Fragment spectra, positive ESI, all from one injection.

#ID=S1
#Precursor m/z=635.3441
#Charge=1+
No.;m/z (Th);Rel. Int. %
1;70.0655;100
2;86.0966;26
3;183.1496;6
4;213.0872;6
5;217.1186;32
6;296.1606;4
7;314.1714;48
Tentative composition C30H47N6O9+. Estimated probability 0.89. RT = 5.1 min

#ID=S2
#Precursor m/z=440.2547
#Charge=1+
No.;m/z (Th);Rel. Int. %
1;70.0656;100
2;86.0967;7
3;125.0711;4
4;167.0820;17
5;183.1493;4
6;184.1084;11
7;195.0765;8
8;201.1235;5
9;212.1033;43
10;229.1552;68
Low-mass fragments fit 167.0820 C8H11N2O2+, 86.0967 C5H12N+, 70.0656 C4H8N+. Tentative formulas, best first: C25H34N3O4+, score 0.68. If right, neutral C25H33N3O4, [M+H]+. RT = 5.1 min

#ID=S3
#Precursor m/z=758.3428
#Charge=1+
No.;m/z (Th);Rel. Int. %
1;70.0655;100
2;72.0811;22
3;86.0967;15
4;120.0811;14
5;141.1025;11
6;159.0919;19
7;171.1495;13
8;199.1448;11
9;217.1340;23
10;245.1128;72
Low-mass fragments fit 171.1495 C9H19N2O+, 159.0919 C10H11N2+, 141.1025 C7H13N2O+, 120.0811 C8H10N+, 86.0967 C5H12N+, 72.0811 C4H10N+, 70.0655 C4H8N+. RT = 5.1 min

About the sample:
Instrument: Q Exactive
Preparation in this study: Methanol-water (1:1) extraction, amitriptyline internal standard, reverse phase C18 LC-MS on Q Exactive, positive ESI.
Time: 0 h
Method: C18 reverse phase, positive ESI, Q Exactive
Setting: anaerobic
Treatment: phloretin
Extract: methanol-water (1:1)
Medium: diluted BHI
Run type: medium control
Study: Bacteroides thetaiotaomicron
